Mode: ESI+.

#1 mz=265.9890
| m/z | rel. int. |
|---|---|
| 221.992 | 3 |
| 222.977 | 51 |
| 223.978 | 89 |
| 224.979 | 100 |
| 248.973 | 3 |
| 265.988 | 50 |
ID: Reads as inorganic or metal-containing ion. Retention time: 78.4 min.

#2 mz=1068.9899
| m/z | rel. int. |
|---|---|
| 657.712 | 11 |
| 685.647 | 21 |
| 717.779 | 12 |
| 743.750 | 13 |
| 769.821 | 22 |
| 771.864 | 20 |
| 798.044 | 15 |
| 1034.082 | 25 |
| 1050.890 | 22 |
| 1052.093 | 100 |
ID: Ion formula probably C69H130NO6+. Retention time: 73.9 min.

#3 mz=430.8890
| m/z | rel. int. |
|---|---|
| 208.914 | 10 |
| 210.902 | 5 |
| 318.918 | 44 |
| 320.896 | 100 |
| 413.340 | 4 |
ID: Ion formula probably C9H16Cl6O4P+. The selected precursor is its M+2 isotope peak. Retention time: 80.2 min.

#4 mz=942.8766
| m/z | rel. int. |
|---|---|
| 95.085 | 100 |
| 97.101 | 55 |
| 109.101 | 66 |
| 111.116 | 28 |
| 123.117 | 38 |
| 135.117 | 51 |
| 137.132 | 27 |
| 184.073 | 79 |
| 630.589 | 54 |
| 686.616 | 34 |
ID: Fragments with one fitting formula: 137.132 C10H17+, 135.117 C10H15+, 123.117 C9H15+, 111.116 C8H15+, 109.101 C8H13+, 97.101 C7H13+, 95.085 C7H11+. No confident formula. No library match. Retention time: 72.3 min.

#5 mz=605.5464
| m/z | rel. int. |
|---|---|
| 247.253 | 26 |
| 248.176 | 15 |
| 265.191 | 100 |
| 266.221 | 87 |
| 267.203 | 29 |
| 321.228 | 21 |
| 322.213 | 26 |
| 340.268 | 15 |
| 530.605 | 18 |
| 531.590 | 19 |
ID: The ion is C39H73O4+. A better scan would help confirm this. Retention time: 70.7 min.

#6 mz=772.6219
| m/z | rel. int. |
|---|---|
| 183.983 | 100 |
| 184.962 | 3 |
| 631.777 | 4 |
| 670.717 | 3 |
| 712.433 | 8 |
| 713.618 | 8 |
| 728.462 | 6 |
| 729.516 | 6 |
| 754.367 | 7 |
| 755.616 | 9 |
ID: Ion formula probably C44H87NO7P+. Much of the strong signal is not assigned to this ion. Retention time: 81.3 min.

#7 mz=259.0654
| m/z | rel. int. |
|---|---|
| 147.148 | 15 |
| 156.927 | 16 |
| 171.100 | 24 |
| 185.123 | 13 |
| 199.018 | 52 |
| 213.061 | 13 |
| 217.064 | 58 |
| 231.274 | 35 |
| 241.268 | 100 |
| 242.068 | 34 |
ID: Losses from the precursor: CH2O2 to 213.061. No confident formula. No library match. Retention time: 80.7 min.

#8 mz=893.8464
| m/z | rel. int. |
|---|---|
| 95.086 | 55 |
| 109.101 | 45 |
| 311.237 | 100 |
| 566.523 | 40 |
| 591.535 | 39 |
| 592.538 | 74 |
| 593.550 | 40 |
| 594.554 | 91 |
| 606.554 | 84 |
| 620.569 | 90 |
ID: Fragments with one fitting formula: 109.101 C8H13+, 95.086 C7H11+. No confident formula. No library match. Retention time: 71.6 min.

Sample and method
Organism or sample type: Homo sapiens
Mass spectrometer: LTQ Orbitrap Velos
Treatment: pandemic H1N1 influenza virus (Cal04)
Extract: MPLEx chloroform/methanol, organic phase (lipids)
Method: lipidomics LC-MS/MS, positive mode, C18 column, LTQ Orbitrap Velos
Material: cultured lung cells, lipid extract
Strain: Calu-3
Time: 12 h
Title: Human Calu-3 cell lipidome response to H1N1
